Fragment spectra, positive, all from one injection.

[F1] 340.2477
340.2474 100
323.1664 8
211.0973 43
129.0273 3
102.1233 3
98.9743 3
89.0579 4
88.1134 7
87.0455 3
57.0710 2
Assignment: Best ion formula, uncertain: C19H34NO4+. Confidence 0.72. RT = 142 s.
Peaks:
  57.0710 C4H9+
  87.0455 C4H7O2+
  88.1134 C5H14N+
  211.0973 C11H15O4+ (loss of C8H19N)
  340.2474 C19H34NO4+ precursor

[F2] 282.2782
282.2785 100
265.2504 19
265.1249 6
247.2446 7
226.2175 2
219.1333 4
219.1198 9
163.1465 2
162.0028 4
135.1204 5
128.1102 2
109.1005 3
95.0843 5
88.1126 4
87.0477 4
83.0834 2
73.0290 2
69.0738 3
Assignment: The ion is C18H36NO+. RT = 159 s

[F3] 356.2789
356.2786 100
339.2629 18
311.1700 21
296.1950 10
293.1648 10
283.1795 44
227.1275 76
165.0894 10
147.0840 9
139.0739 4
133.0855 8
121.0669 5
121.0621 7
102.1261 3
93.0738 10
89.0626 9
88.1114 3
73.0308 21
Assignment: Tentatively CC(C)(C)CC(C)(C)c1ccc(OCCOCCOCCO)cc1 or a related isomer (C20H34O4, [M+NH4]+). RT = 142 s

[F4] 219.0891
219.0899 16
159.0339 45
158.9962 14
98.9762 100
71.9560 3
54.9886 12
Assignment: Likely metal adduct ion. Confidence 0.71. RT = 156 s

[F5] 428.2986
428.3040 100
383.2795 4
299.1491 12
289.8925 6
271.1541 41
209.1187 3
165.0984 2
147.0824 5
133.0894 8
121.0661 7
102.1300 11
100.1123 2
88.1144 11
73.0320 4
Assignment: Neutral losses: CH3NO to 383.2795. Fragments with one fitting formula: 121.0661 C8H9O+. RT = 170 s

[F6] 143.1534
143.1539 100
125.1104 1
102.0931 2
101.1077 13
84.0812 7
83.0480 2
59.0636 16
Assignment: Ion C8H19N2+, likely [M+H]+ of C8H18N2; structure open. Class: Organonitrogen compounds. Confidence 0.87. RT = 154 s.
Peaks:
  84.0812 C5H10N+ (loss of C3H9N)
  101.1077 C5H13N2+ (loss of C3H6)
  143.1539 C8H19N2+ precursor
Structure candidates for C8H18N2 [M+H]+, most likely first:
  N,N'-di(propan-2-yl)ethene-1,2-diamine, CC(C)NC=CNC(C)C: 0.06
  N,N'-di(propan-2-yl)ethanimidamide, CC(=NC(C)C)NC(C)C: 0.06
  none of these: 0.88

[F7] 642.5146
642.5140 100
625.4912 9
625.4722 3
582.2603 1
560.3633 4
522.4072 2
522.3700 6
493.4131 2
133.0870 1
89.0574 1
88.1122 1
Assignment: The ion is C33H72NO10+. This scan alone may not settle the call. RT = 168 s

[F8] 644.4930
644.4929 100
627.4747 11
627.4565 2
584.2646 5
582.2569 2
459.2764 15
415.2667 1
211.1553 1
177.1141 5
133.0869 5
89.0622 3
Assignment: Best ion formula, uncertain: C32H70NO11+. This spectrum alone may not be enough to confirm it. RT = 176 s

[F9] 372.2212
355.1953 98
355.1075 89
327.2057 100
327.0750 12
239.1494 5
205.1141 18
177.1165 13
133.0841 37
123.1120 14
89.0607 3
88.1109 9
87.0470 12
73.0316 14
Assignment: Neutral losses: NH3 to 355.1953. Fragments with one fitting formula: 88.1109 C5H14N+. RT = 170 s

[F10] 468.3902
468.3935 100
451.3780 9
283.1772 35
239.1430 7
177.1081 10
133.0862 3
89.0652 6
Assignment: Tentatively Hexaethylene glycol monododecyl ether, CCCCCCCCCCCCOCCOCCOCCOCCOCCOCCO or a related isomer (C24H50O7, [M+NH4]+). Class: Organooxygen compounds. Confidence 0.50. RT = 139 s.
Peaks:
  283.1772 C12H27O7+ (loss of C12H27N)
  468.3935 C24H54NO7+ precursor
Structure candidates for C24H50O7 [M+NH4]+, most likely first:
  Hexaethylene glycol monododecyl ether, CCCCCCCCCCCCOCCOCCOCCOCCOCCOCCO: 0.26
  CCCCCCCCCCC(C)OCCOCCOCCOCCOCCOCCO (in silico): 0.04
  CCCCCCCC(CCCC)OCCOCCOCCOCCOCCOCCO: 0.03
  none of these: 0.67

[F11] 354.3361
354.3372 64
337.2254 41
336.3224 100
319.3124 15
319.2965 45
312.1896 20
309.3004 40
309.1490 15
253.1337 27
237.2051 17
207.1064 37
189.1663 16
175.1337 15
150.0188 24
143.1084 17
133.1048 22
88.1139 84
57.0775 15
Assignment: Best ion formula, uncertain: C22H44NO2+. RT = 155 s

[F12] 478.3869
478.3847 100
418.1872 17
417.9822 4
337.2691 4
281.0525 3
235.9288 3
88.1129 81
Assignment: Formula candidates: C29H52NO4+ (score 0.33, explains 44%). Fragments with one fitting formula: 88.1129 C5H14N+. RT = 157 s

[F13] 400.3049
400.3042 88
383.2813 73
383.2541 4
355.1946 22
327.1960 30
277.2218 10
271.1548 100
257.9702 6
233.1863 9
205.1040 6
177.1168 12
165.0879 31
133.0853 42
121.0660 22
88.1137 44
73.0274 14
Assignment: Tentatively Triton X-45(n=4), CC(C)(C)CC(C)(C)c1ccc(OCCOCCOCCOCCO)cc1 (C22H38O5, [M+NH4]+). This scan alone may not settle the call. Confidence 0.69. RT = 170 s.
Peaks:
  73.0274 C3H5O2+
  121.0660 C8H9O+
  271.1548 C14H23O5+ (loss of C8H19N)
  383.2813 C22H39O5+ (loss of NH3)
  400.3042 C22H42NO5+ precursor
Structure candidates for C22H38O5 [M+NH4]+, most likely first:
  Triton X-45(n=4), CC(C)(C)CC(C)(C)c1ccc(OCCOCCOCCOCCO)cc1: 0.69
  none of these: 0.31

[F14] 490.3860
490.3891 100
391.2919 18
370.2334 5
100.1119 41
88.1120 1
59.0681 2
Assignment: Best ion formula, uncertain: C30H52NO4+. This scan alone may not settle the call. Confidence 0.82. RT = 145 s.
Peaks:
  100.1119 C6H14N+
  490.3891 C30H52NO4+ precursor

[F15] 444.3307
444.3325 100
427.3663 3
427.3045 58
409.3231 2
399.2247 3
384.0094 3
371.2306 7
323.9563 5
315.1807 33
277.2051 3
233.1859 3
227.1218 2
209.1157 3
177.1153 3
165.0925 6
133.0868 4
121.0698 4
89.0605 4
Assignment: Tentatively CC(C)(C)CC(C)(C)c1ccc(OCCOCCOCCOCCOCCO)cc1 or a related isomer (C24H42O6, [M+NH4]+). Class: Benzene and substituted derivatives. Confidence 0.52. RT = 150 s.
Peaks:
  165.0925 C10H13O2+
  315.1807 C16H27O6+ (loss of C8H19N)
  427.3045 C24H43O6+ (loss of NH3)
  444.3325 C24H46NO6+ precursor
Structure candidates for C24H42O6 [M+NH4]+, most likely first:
  CC(C)(C)CC(C)(C)c1ccc(OCCOCCOCCOCCOCCO)cc1: 0.44
  none of these: 0.56

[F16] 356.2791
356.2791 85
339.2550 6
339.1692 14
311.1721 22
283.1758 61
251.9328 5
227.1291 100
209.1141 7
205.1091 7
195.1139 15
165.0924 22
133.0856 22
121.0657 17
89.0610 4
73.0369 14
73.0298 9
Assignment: Tentatively CC(C)(C)CC(C)(C)c1ccc(OCCOCCOCCO)cc1 or a related isomer (C20H34O4, [M+NH4]+). Confidence 0.52. RT = 169 s.
Peaks:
  73.0298 C3H5O2+
  121.0657 C8H9O+
  165.0924 C10H13O2+ (loss of C10H25NO2)
  227.1291 C12H19O4+ (loss of C8H19N)
  339.2550 C20H35O4+ (loss of NH3)
  356.2791 C20H38NO4+ precursor
Structure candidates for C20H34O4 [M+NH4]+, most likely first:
  CC(C)(C)CC(C)(C)c1ccc(OCCOCCOCCO)cc1: 0.40
  none of these: 0.60

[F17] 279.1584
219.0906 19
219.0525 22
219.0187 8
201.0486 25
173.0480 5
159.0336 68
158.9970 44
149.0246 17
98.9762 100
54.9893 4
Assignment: Reads as calcium adduct ion (CaC10H27N2O4+). Confidence 0.73. RT = 138 s

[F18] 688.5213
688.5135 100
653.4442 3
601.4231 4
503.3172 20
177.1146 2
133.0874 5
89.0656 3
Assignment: Formula candidates: C38H75NO7P+ (score 0.13, explains 75%). RT = 168 s

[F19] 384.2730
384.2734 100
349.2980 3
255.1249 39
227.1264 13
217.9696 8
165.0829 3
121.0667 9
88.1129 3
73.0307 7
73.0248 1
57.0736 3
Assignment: Formula candidates: C21H38NO5+ (score 0.35, explains 41%). Fragments with one fitting formula: 88.1129 C5H14N+. RT = 170 s

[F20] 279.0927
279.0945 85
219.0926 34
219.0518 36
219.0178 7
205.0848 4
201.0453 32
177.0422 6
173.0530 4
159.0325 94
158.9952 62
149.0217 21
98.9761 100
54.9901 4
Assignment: Likely metal adduct ion. Confidence 0.62. RT = 154 s

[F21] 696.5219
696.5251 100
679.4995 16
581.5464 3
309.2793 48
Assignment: Tentatively CCCCCCCCC=CCCCCCCCC(=O)OCCOCCOCCOCCOCCOCCOCCOCCOCCO or a related isomer (C36H70O11, [M+NH4]+). Class: Fatty Acyls. Confidence 0.59. RT = 168 s.
Peaks:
  309.2793 C20H37O2+
  679.4995 C36H71O11+ (loss of NH3)
  696.5251 C36H74NO11+ precursor
Structure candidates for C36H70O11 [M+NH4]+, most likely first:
  CCCCCCCCC=CCCCCCCCC(=O)OCCOCCOCCOCCOCCOCCOCCOCCOCCO: 0.59
  none of these: 0.41

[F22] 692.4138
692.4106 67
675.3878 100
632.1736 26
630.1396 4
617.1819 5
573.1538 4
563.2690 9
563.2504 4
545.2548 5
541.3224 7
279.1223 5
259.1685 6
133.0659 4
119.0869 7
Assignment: Formula candidates: C41H58NO8+ (score 0.29, explains 62%). Neutral losses: NH3 to 675.3878. Fragments with one fitting formula: 119.0869 C9H11+. RT = 158 s

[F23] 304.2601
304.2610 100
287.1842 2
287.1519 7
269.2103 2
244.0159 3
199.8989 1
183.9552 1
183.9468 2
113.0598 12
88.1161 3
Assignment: The ion is C18H35NNaO+. Another ion of the same compound would help confirm this. RT = 159 s

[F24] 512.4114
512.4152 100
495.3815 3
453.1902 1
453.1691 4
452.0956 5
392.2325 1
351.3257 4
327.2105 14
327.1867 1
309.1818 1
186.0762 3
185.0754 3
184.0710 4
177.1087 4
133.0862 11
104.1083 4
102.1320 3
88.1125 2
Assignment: Best ion formula, uncertain: C26H58NO8+. This scan alone may not settle the call. RT = 140 s

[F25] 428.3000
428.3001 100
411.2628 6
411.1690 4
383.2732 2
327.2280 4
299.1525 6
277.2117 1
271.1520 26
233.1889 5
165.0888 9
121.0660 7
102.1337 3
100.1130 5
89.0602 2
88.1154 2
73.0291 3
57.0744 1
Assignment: Fragments with one fitting formula: 121.0660 C8H9O+, 100.1130 C6H14N+, 89.0602 C4H9O2+, 73.0291 C3H5O2+. RT = 142 s

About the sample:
Source: Homo sapiens
Study design: Study of how chronic exercise training and an acute exercise session affect metabolic risk factors and adipose tissue in overweight adults. Adipose tissue was sampled before and one hour after a 1 h exercise session. Pooled plasma, lipid standards and experiment pools serve as controls.
This injection: material: subcutaneous adipose tissue; treatment: before acute exercise; method: QTOF positive mode
Data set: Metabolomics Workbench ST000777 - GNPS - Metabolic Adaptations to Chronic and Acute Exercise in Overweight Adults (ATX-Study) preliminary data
